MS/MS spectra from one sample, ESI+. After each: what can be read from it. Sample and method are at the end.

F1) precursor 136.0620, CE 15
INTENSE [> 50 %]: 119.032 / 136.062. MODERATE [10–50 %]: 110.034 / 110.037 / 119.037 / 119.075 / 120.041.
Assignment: Ion formula C5H6N5+; adduct and structure open. A better scan would help confirm this. Observed at 231 s.

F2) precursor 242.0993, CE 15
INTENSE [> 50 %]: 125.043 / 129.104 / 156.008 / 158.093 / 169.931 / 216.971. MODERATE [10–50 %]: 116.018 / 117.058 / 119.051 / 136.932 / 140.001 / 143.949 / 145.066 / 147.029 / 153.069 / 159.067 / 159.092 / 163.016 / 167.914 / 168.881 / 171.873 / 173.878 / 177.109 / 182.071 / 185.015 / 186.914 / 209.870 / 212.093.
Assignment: Ion formula probably C9H17NNaO5+. This ion alone may not settle the call. Some main peaks are unassigned, so the spectrum may be mixed. Observed at 242 s.

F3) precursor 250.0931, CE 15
INTENSE [> 50 %]: 136.062 [C5H6N5+ (loss of C5H6O3)]. FAINT [≤ 10 %]: 119.033 / 119.036 [C5H3N4+ (loss of C5H9NO3)] / 137.062 / 137.067.
Assignment: Ion formula probably C10H12N5O3+. This ion alone may not settle the call. Observed at 244 s.

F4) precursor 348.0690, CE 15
INTENSE [> 50 %]: 136.062 [C5H6N5+]. FAINT [≤ 10 %]: 119.035 / 137.065.
Assignment: [M+H]+ of C10H14N5O7P; probably adenosine 5'-monophosphate, Nc1ncnc2c1ncn2C1OC(COP(=O)(O)O)C(O)C1O or a near isomer. Observed at 261 s.
Possible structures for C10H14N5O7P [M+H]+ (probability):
  adenosine 5'-monophosphate, Nc1ncnc2c1ncn2C1OC(COP(=O)(O)O)C(O)C1O 0.29
  3'-AMP, Nc1ncnc2c1ncn2C1OC(CO)C(OP(=O)(O)O)C1O 0.05
  2'-Adenylic acid, Nc1ncnc2c1ncn2C1OC(CO)C(O)C1OP(=O)(O)O 0.04
  something else 0.62

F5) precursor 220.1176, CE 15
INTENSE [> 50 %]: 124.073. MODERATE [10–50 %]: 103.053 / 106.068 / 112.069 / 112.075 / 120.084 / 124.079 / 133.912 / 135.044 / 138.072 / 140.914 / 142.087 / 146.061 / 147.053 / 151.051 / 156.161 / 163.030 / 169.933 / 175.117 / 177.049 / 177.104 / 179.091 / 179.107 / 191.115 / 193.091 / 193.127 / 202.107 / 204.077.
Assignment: Ion formula probably C9H18NO5+. A better scan would help confirm this. Some main peaks are unassigned, so the spectrum may be mixed. Observed at 250 s.

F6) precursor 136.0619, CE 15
INTENSE [> 50 %]: 119.035 [C5H3N4+ (loss of NH3)] / 136.062 [C5H6N5+ precursor]. MODERATE [10–50 %]: 120.019 / 124.362.
Assignment: Ion formula C5H6N5+; adduct and structure open. A better scan would help confirm this. Observed at 255 s.

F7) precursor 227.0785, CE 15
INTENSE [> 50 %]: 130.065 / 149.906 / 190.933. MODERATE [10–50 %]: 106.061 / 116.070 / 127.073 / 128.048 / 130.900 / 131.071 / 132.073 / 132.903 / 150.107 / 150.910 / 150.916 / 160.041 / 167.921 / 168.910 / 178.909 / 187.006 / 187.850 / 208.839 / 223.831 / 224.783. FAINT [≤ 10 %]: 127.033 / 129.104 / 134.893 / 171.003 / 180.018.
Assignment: Ion formula probably C11H12N2NaO2+. This ion alone may not settle the call. Some main peaks are unassigned, so the spectrum may be mixed. Observed at 268 s.

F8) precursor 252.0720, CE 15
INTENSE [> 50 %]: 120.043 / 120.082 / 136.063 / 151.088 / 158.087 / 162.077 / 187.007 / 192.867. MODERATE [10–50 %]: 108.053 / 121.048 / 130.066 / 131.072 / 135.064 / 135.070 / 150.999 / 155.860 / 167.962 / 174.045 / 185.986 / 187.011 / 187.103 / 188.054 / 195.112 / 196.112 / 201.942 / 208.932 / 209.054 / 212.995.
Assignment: Ion formula probably C9H10N5O4+. A better scan would help confirm this. Some main peaks are unassigned, so the spectrum may be mixed. Observed at 262 s.

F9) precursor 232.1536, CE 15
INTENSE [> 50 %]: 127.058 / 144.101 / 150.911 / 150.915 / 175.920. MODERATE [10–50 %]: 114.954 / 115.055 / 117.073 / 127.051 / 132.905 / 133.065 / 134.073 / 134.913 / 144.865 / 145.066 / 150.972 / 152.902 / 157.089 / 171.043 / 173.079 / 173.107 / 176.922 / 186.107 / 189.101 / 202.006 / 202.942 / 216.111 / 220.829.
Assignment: Unknown. Observed at 253 s.

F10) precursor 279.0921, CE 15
INTENSE [> 50 %]: 201.046 [C12H10OP+ (loss of C6H6)]. MODERATE [10–50 %]: 123.079 / 173.051 / 279.095 [C18H16OP+ precursor]. FAINT [≤ 10 %]: 110.062 / 114.952 / 122.999 / 128.059 / 129.071 / 133.022 / 134.079 / 136.060 / 141.067 / 144.865 / 146.066 / 154.076 / 154.081 / 155.821 / 171.032 / 171.036 / 183.035 / 192.892 / 202.051 / 215.856 / 219.055 / 223.961 / 256.717.
Assignment: Tentatively Triphenylphosphine oxide, O=P(c1ccccc1)(c1ccccc1)c1ccccc1 (C18H15OP, [M+H]+). Likely class: Benzene and substituted derivatives. A better scan would help confirm this. Observed at 242 s.
Possible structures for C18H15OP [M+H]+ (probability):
  Triphenylphosphine oxide, O=P(c1ccccc1)(c1ccccc1)c1ccccc1 0.69
  something else 0.31

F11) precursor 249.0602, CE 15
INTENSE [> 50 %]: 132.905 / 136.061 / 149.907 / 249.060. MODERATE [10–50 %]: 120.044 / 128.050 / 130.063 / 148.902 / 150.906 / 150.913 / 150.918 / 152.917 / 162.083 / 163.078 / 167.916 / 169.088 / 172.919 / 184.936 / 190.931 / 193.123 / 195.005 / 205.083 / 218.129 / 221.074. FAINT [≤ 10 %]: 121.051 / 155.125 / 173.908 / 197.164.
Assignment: Not annotated. Observed at 263 s.

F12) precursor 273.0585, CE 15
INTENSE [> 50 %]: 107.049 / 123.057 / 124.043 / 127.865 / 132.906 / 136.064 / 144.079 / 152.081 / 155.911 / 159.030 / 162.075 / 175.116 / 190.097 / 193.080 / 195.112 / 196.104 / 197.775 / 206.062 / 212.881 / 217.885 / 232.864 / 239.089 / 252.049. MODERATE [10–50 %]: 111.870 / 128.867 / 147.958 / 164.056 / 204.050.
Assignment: Ion formula C10H10N4NaO4+; adduct and structure open. This ion alone may not settle the call. Some main peaks are unassigned, so the spectrum may be mixed. Observed at 237 s.

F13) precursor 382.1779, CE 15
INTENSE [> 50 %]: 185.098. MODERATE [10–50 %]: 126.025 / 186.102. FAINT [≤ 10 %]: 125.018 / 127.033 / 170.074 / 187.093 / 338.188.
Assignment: Candidate ion formulas, none certain: C18H28N3O4S+ (85% of fragment height). Observed at 249 s.

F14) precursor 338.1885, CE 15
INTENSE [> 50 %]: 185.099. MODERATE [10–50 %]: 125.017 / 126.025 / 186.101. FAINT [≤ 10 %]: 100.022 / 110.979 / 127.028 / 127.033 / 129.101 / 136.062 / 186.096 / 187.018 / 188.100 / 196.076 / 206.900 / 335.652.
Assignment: Candidate ion formulas, none certain: C17H28N3O2S+ (57% of fragment height). Observed at 252 s.

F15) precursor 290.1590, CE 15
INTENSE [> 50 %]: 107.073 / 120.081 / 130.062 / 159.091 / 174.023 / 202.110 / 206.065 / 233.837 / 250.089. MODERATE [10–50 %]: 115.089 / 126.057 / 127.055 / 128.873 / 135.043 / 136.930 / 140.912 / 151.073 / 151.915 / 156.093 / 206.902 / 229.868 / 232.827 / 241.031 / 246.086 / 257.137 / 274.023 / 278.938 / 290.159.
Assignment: Ion formula C13H24NO6+; adduct and structure open. A better scan would help confirm this. Some main peaks are unassigned, so the spectrum may be mixed. Observed at 233 s.

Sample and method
MS platform: Waters SYNAPT G2-S
